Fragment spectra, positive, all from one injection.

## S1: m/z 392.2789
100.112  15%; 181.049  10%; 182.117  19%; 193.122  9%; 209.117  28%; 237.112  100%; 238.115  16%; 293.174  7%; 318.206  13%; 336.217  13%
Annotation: C23H38NO4+; most likely C23H37NO4 as [M+H]+. No structure assigned. Confidence 0.86. tR 18.4 min.
Assigned peaks: 100.112 = C6H14N+ | 181.049 = C9H9O4+ | 182.117 = C10H16NO2+ | 193.122 = C12H17O2+ | 209.117 = C12H17O3+ | 237.112 = C13H17O4+ | 293.174 = C17H25O4+ (loss of C6H13N) | 318.206 = C19H28NO3+ (loss of C4H10O) | 336.217 = C19H30NO4+ (loss of C4H8)

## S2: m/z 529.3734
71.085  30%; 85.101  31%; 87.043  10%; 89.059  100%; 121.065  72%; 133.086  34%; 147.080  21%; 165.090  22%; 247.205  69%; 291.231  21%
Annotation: [M+H]+ of C29H52O8; a weak lead is CCCCCCCCCc1ccc(OCCOCCOCCOCCOCCOCCOCCO)cc1 or something close to it. Likely class: Phenol ethers. Confidence 0.52. tR 19.4 min.
Structure candidates for C29H52O8 [M+H]+, most likely first: 43% CCCCCCCCCc1ccc(OCCOCCOCCOCCOCCOCCOCCO)cc1 | 5% CCCCCCC(C)(C)c1ccc(OCCOCCOCCOCCOCCOCCOCCO)cc1 | 3% CCCCCCCCCc1ccccc1OCCOCCOCCOCCOCCOCCOCCO | 49% not listed
Assigned peaks: 71.085 = C5H11+ | 85.101 = C6H13+ | 87.043 = C4H7O2+ | 121.065 = C8H9O+ | 147.080 = C10H11O+ | 165.090 = C10H13O2+ | 247.205 = C17H27O+ | 291.231 = C19H31O2+

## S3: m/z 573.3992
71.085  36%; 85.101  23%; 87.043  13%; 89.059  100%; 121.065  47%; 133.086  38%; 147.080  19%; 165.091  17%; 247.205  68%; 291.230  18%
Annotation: [M+H]+ of C31H56O9; a weak lead is CCCCCCCCCc1ccc(OCCOCCOCCOCCOCCOCCOCCOCCO)cc1 or something close to it. Likely class: Phenol ethers. Confidence 0.52. tR 19.4 min.
Structure candidates for C31H56O9 [M+H]+, most likely first: 24% CCCCCCCCCc1ccc(OCCOCCOCCOCCOCCOCCOCCOCCO)cc1 | 6% CCCCCCC(C)(C)c1ccc(OCCOCCOCCOCCOCCOCCOCCOCCO)cc1 | 3% CCC(C)CCC(CC)c1ccc(OCCOCCOCCOCCOCCOCCOCCOCCO)cc1 | 67% not listed
Assigned peaks: 71.085 = C5H11+ | 85.101 = C6H13+ | 87.043 = C4H7O2+ | 121.065 = C8H9O+ | 147.080 = C10H11O+ | 165.091 = C10H13O2+ | 247.205 = C17H27O+

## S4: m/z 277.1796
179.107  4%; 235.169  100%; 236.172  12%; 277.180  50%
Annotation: C17H25O3+; most likely C17H24O3 as [M+H]+. No structure assigned. Confidence 0.74. tR 18.8 min.
Structure candidates for C17H24O3 [M+H]+, most likely first: 9% (3,6-ditert-butyl-2-formylphenyl) acetate, CC(=O)Oc1c(C(C)(C)C)ccc(C(C)(C)C)c1C=O | 4% (2,6-ditert-butyl-4-formylphenyl) acetate, CC(=O)Oc1c(C(C)(C)C)cc(C=O)cc1C(C)(C)C | 3% CC(=O)OC=C1C=C(C(C)(C)C)C(=O)C(C(C)(C)C)=C1 | 84% not listed
Assigned peaks: 179.107 = C11H15O2+ (loss of C6H10O) | 235.169 = C15H23O2+ (loss of C2H2O) | 277.180 = precursor

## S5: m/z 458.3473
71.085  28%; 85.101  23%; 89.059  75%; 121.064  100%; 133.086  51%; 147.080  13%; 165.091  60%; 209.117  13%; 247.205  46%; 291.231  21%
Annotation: [M+NH4]+ of C25H44O6; a weak lead is CCCCCCCCCc1ccc(OCCOCCOCCOCCOCCO)cc1 or something close to it. Likely class: Benzene and substituted derivatives. Confidence 0.51. tR 19.5 min.
Structure candidates for C25H44O6 [M+NH4]+, most likely first: 17% CCCCCCCCCc1ccc(OCCOCCOCCOCCOCCO)cc1 | 13% CCCCCCC(C)(C)c1ccc(OCCOCCOCCOCCOCCO)cc1 | 70% not listed
Assigned peaks: 71.085 = C5H11+ | 85.101 = C6H13+ | 121.064 = C8H9O+ | 147.080 = C10H11O+ | 165.091 = C10H13O2+ | 209.117 = C12H17O3+ | 247.205 = C17H27O+

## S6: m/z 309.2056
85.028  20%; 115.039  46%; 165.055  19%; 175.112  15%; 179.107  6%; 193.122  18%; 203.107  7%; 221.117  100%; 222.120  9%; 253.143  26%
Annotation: C18H29O4+; most likely C18H28O4 as [M+H]+. No structure assigned. Confidence 0.83. tR 18.5 min.
Assigned peaks: 85.028 = C4H5O2+ | 115.039 = C5H7O3+ | 165.055 = C9H9O3+ | 175.112 = C12H15O+ | 179.107 = C11H15O2+ | 193.122 = C12H17O2+ | 221.117 = C13H17O3+ (loss of C5H12O) | 253.143 = C14H21O4+ (loss of C4H8)

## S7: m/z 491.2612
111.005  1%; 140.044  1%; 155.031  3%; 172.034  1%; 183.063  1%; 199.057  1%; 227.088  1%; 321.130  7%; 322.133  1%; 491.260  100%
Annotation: C25H40NaO8+; most likely C25H40O8 as [M+Na]+. No structure assigned. Likely class: Benzene and substituted derivatives. Confidence 0.89. tR 18.7 min.
Assigned peaks: 111.005 = C3H4NaO3+ | 155.031 = C5H8NaO4+ | 183.063 = C7H12NaO4+ | 199.057 = C7H12NaO5+ | 227.088 = C9H16NaO5+ | 321.130 = C15H22NaO6+ | 491.260 = precursor

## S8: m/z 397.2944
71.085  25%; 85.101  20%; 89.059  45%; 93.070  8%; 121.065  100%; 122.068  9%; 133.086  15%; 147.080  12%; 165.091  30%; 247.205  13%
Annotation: [M+H]+ of C23H40O5; a weak lead is nonoxynol 4, CCCCCCCCCc1ccc(OCCOCCOCCOCCO)cc1 or something close to it. Confidence 0.51. tR 19.5 min.
Structure candidates for C23H40O5 [M+H]+, most likely first: 17% CCCCCCC(C)(C)c1ccc(OCCOCCOCCOCCO)cc1 | 15% nonoxynol 4, CCCCCCCCCc1ccc(OCCOCCOCCOCCO)cc1 | 68% not listed
Assigned peaks: 71.085 = C5H11+ | 85.101 = C6H13+ | 93.070 = C7H9+ | 121.065 = C8H9O+ | 147.080 = C10H11O+ | 165.091 = C10H13O2+ | 247.205 = C17H27O+

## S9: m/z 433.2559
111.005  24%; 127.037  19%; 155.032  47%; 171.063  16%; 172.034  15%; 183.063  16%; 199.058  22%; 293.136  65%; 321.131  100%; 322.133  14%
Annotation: Tentative formulas, best first: C23H38NaO6+ (score 0.29, explains 80%). tR 19.8 min.

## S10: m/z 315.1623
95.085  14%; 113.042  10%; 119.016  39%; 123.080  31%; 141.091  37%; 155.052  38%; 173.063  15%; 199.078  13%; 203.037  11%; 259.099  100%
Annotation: Tentative composition C16H27O4S+. Confidence 0.81. tR 19.1 min.
Assigned peaks: 95.085 = C7H11+ | 113.042 = C6H9S+ | 119.016 = C4H7O2S+ | 123.080 = C8H11O+ | 141.091 = C8H13O2+ | 155.052 = C8H11OS+ | 173.063 = C8H13O2S+ | 199.078 = C10H15O2S+ | 203.037 = C8H11O4S+ | 259.099 = C12H19O4S+ (loss of C4H8)

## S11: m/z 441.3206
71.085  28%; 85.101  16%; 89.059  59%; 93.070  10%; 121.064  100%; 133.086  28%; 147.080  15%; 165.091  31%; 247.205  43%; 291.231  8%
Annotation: [M+H]+ of C25H44O6; a weak lead is CCCCCCCCCc1ccc(OCCOCCOCCOCCOCCO)cc1 or something close to it. Confidence 0.52. tR 19.5 min.
Structure candidates for C25H44O6 [M+H]+, most likely first: 28% CCCCCCCCCc1ccc(OCCOCCOCCOCCOCCO)cc1 | 14% CCCCCCC(C)(C)c1ccc(OCCOCCOCCOCCOCCO)cc1 | 58% not listed
Assigned peaks: 71.085 = C5H11+ | 85.101 = C6H13+ | 93.070 = C7H9+ | 121.064 = C8H9O+ | 147.080 = C10H11O+ | 165.091 = C10H13O2+ | 247.205 = C17H27O+ | 291.231 = C19H31O2+

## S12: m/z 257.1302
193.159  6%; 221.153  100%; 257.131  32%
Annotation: C14H22ClO2+; most likely C14H21ClO2 as [M+H]+. No structure assigned. Likely class: Benzene and substituted derivatives. Confidence 0.78. tR 18.1 min.
Assigned peaks: 193.159 = C13H21O+ (loss of CHClO) | 221.153 = C14H21O2+ (loss of HCl) | 257.131 = precursor

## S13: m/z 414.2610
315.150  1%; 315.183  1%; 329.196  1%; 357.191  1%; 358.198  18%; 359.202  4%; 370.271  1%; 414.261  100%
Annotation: Tentative composition C23H37NNaO4+. Confidence 0.61. tR 18.4 min.
Assigned peaks: 358.198 = C19H29NNaO4+ (loss of C4H8) | 370.271 = C22H37NNaO2+ (loss of CO2) | 414.261 = precursor

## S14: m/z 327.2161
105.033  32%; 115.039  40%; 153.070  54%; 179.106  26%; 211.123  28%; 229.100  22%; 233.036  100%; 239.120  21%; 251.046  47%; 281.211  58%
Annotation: Ion formula C18H31O5+; adduct and structure open. This scan alone may not settle the call. tR 18.4 min.

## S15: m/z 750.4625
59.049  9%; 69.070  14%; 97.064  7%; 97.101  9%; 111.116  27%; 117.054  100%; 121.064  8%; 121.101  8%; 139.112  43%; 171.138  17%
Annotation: Tentative formulas, best first: C37H68NO14+ (score 0.66, explains 91%). The first would be C37H64O14 as [M+NH4]+. Under C37H68NO14+: fragment formulas: 171.138 C10H19O2+, 139.112 C9H15O+, 121.101 C9H13+, 121.064 C8H9O+, 117.054 C5H9O3+, 111.116 C8H15+, 97.101 C7H13+, 97.064 C6H9O+, 69.070 C5H9+, 59.049 C3H7O+. tR 18.5 min.

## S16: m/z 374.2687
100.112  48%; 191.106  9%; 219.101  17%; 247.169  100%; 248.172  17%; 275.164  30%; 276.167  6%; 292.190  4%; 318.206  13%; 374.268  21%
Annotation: C23H36NO3+; most likely C23H35NO3 as [M+H]+. No structure assigned. Confidence 0.88. tR 18.9 min.
Assigned peaks: 100.112 = C6H14N+ | 191.106 = C12H15O2+ | 219.101 = C13H15O3+ | 247.169 = C16H23O2+ | 275.164 = C17H23O3+ (loss of C6H13N) | 292.190 = C17H26NO3+ (loss of C6H10) | 318.206 = C19H28NO3+ (loss of C4H8) | 374.268 = precursor

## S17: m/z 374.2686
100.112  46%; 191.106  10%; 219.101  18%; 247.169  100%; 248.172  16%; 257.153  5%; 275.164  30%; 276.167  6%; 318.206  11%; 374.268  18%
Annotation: C23H36NO3+; most likely C23H35NO3 as [M+H]+. No structure assigned. Confidence 0.88. tR 18.2 min.
Assigned peaks: 100.112 = C6H14N+ | 191.106 = C12H15O2+ | 219.101 = C13H15O3+ | 247.169 = C16H23O2+ | 257.153 = C17H21O2+ | 275.164 = C17H23O3+ (loss of C6H13N) | 318.206 = C19H28NO3+ (loss of C4H8) | 374.268 = precursor

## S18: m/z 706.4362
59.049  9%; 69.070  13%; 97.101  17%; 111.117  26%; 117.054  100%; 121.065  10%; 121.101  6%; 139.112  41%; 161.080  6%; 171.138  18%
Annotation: Tentative formulas, best first: C35H64NO13+ (score 0.70, explains 100%). The first would be C35H60O13 as [M+NH4]+. Under C35H64NO13+: fragment formulas: 171.138 C10H19O2+, 161.080 C7H13O4+, 139.112 C9H15O+, 121.101 C9H13+, 121.065 C8H9O+, 117.054 C5H9O3+, 111.117 C8H15+, 97.101 C7H13+, 69.070 C5H9+, 59.049 C3H7O+. tR 18.5 min.

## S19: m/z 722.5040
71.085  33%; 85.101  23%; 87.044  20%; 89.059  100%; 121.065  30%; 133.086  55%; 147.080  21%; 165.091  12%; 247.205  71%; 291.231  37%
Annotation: [M+NH4]+ of C37H68O12; a weak lead is CCCCCCCCCc1ccc(OCCOCCOCCOCCOCCOCCOCCOCCOCCOCCOCCO)cc1 or something close to it. Confidence 0.52. tR 19.3 min.
Structure candidates for C37H68O12 [M+NH4]+, most likely first: 37% CCCCCCCCCc1ccc(OCCOCCOCCOCCOCCOCCOCCOCCOCCOCCOCCO)cc1 | 11% CCCCCCC(C)(C)c1ccc(OCCOCCOCCOCCOCCOCCOCCOCCOCCOCCOCCO)cc1 | 6% CCC(C)CCC(CC)c1ccc(OCCOCCOCCOCCOCCOCCOCCOCCOCCOCCOCCO)cc1 | 46% not listed
Assigned peaks: 71.085 = C5H11+ | 85.101 = C6H13+ | 87.044 = C4H7O2+ | 89.059 = C4H9O2+ | 121.065 = C8H9O+ | 133.086 = C6H13O3+ | 147.080 = C10H11O+ | 165.091 = C10H13O2+ | 247.205 = C17H27O+ | 291.231 = C19H31O2+

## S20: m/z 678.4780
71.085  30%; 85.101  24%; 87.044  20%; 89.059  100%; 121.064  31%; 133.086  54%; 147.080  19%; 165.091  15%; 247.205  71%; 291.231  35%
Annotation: [M+NH4]+ of C35H64O11; a weak lead is CC(C)CCCCCCc1ccc(OCCOCCOCCOCCOCCOCCOCCOCCOCCOCCO)cc1 or something close to it. Likely class: Phenol ethers. Confidence 0.52. tR 19.2 min.
Structure candidates for C35H64O11 [M+NH4]+, most likely first: 29% CCCCCCCCCc1ccc(OCCOCCOCCOCCOCCOCCOCCOCCOCCOCCO)cc1 | 14% CCCCCCC(C)(C)c1ccc(OCCOCCOCCOCCOCCOCCOCCOCCOCCOCCO)cc1 | 6% CC(C)C(C)CC(C)(C)c1ccc(OCCOCCOCCOCCOCCOCCOCCOCCOCCOCCO)cc1 | 3% CC(C)CCCCCCc1ccc(OCCOCCOCCOCCOCCOCCOCCOCCOCCOCCO)cc1 | 48% not listed
Assigned peaks: 71.085 = C5H11+ | 85.101 = C6H13+ | 87.044 = C4H7O2+ | 89.059 = C4H9O2+ | 121.064 = C8H9O+ | 133.086 = C6H13O3+ | 147.080 = C10H11O+ | 165.091 = C10H13O2+ | 247.205 = C17H27O+ | 291.231 = C19H31O2+

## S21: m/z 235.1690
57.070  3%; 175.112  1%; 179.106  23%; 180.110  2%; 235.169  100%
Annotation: [M+H]+ of C15H22O2; a weak lead is 3,5-Ditert-butyl-4-hydroxybenzaldehyde, CC(C)(C)c1cc(C=O)cc(C(C)(C)C)c1O or something close to it. Confidence 0.57. tR 18.5 min.
Structure candidates for C15H22O2 [M+H]+, most likely first: 43% 3,5-Ditert-butyl-4-hydroxybenzaldehyde, CC(C)(C)c1cc(C=O)cc(C(C)(C)C)c1O | 6% 3,5-Di-tert-butylsalicylaldehyde, CC(C)(C)c1cc(C=O)c(O)c(C(C)(C)C)c1 | 51% not listed
Assigned peaks: 57.070 = C4H9+ | 179.106 = C11H15O2+ (loss of C4H8) | 235.169 = precursor

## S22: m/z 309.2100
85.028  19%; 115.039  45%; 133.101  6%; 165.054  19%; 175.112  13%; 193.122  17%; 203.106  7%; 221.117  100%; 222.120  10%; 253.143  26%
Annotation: By mass alone: 133.101 C10H13+, 85.028 C4H5O2+. tR 18.5 min.

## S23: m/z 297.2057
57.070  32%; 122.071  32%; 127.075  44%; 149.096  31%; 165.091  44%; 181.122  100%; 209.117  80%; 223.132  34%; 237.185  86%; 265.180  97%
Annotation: Tentative composition C17H29O4+. This spectrum alone may not be enough to confirm it. Confidence 0.63. tR 18.3 min.
Assigned peaks: 57.070 = C4H9+ | 127.075 = C7H11O2+ | 149.096 = C10H13O+ | 165.091 = C10H13O2+ | 181.122 = C11H17O2+ | 209.117 = C12H17O3+ (loss of C5H12O) | 223.132 = C13H19O3+ (loss of C4H10O) | 237.185 = C15H25O2+ (loss of C2H4O2) | 265.180 = C16H25O3+ (loss of CH4O)

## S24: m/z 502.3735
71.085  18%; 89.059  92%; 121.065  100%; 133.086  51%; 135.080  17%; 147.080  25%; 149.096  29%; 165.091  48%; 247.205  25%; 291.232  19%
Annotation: [M+NH4]+ of C27H48O7; a weak lead is CCCCCCCCCc1ccc(OCCOCCOCCOCCOCCOCCO)cc1 or something close to it. Likely class: Phenol ethers. Confidence 0.52. tR 19.6 min.
Structure candidates for C27H48O7 [M+NH4]+, most likely first: 41% CCCCCCCCCc1ccc(OCCOCCOCCOCCOCCOCCO)cc1 | 15% CCCCCCC(C)(C)c1ccc(OCCOCCOCCOCCOCCOCCO)cc1 | 5% CCCCCCCCCc1ccccc1OCCOCCOCCOCCOCCOCCO | 39% not listed
Assigned peaks: 71.085 = C5H11+ | 121.065 = C8H9O+ | 135.080 = C9H11O+ | 147.080 = C10H11O+ | 149.096 = C10H13O+ | 165.091 = C10H13O2+ | 247.205 = C17H27O+

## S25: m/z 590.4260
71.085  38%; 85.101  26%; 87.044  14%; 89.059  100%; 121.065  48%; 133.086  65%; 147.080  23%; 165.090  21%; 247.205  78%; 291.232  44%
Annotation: [M+NH4]+ of C31H56O9; a weak lead is CCCCCCCCCc1ccc(OCCOCCOCCOCCOCCOCCOCCOCCO)cc1 or something close to it. Likely class: Phenol ethers. Confidence 0.52. tR 19.4 min.
Structure candidates for C31H56O9 [M+NH4]+, most likely first: 30% CCCCCCCCCc1ccc(OCCOCCOCCOCCOCCOCCOCCOCCO)cc1 | 20% CCCCCCC(C)(C)c1ccc(OCCOCCOCCOCCOCCOCCOCCOCCO)cc1 | 50% not listed
Assigned peaks: 71.085 = C5H11+ | 85.101 = C6H13+ | 87.044 = C4H7O2+ | 121.065 = C8H9O+ | 147.080 = C10H11O+ | 165.090 = C10H13O2+ | 247.205 = C17H27O+ | 291.232 = C19H31O2+

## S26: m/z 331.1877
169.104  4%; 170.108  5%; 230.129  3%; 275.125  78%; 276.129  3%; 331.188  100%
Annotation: Tentative composition C18H28NaO4+. Confidence 0.65. tR 19.0 min.
Assigned peaks: 275.125 = C14H20NaO4+ (loss of C4H8) | 331.188 = precursor

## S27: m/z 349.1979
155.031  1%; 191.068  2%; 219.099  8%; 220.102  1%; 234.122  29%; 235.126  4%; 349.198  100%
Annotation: Tentative composition C18H30NaO5+. This ion alone may not settle the call. Confidence 0.54. tR 18.4 min.
Assigned peaks: 191.068 = C9H12NaO3+ | 219.099 = C11H16NaO3+ | 349.198 = precursor

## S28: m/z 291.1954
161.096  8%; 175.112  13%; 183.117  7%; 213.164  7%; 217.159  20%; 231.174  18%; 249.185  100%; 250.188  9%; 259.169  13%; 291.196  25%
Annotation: C18H27O3+; most likely C18H26O3 as [M+H]+. No structure assigned. Confidence 0.84. tR 19.0 min.
Assigned peaks: 161.096 = C11H13O+ | 175.112 = C12H15O+ | 213.164 = C16H21+ (loss of C2H6O3) | 217.159 = C15H21O+ (loss of C3H6O2) | 231.174 = C16H23O+ (loss of C2H4O2) | 249.185 = C16H25O2+ (loss of C2H2O) | 259.169 = C17H23O2+ (loss of CH4O) | 291.196 = precursor

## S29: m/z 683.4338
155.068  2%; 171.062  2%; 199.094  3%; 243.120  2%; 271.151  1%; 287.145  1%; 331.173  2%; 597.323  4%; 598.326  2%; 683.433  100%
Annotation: [M+Na]+ of C35H64O11; a weak lead is CC(C)CCCCCCc1ccc(OCCOCCOCCOCCOCCOCCOCCOCCOCCOCCO)cc1 or something close to it. This ion alone may not settle the call. Confidence 0.52. tR 19.3 min.
Assigned peaks: 155.068 = C6H12NaO3+ | 171.062 = C6H12NaO4+ | 199.094 = C8H16NaO4+ | 243.120 = C10H20NaO5+ | 271.151 = C12H24NaO5+ | 287.145 = C12H24NaO6+ | 331.173 = C14H28NaO7+ | 597.323 = C29H50NaO11+ (loss of C6H14) | 683.433 = precursor

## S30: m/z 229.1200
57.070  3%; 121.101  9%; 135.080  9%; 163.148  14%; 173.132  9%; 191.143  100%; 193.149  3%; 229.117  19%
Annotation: By mass alone: 173.132 C13H17+, 135.080 C9H11O+, 121.101 C9H13+. tR 18.9 min.

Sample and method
Sample origin: Ostreopsis
Acquired on: LTQ Orbitrap Elite
Study design: Non-targeted LC-MS/MS of the exometabolome of an Ostreopsis dinoflagellate culture. Supernatant was extracted on PPL cartridges at pH 2 and pH 8 and compared with blanks and a palytoxin standard.
Preparation in this study: Culture supernatant extracted by solid phase extraction on PPL at pH 2 or pH 8, eluted with methanol; LC-MS/MS on LTQ Orbitrap Elite, HCD 25 fragmentation in some runs.
Sample: material: culture supernatant; extract: PPL solid phase extraction at pH 2
Project: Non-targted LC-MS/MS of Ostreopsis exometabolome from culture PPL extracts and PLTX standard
Keywords: Ostreopsis, DOM, exometabolome
MassIVE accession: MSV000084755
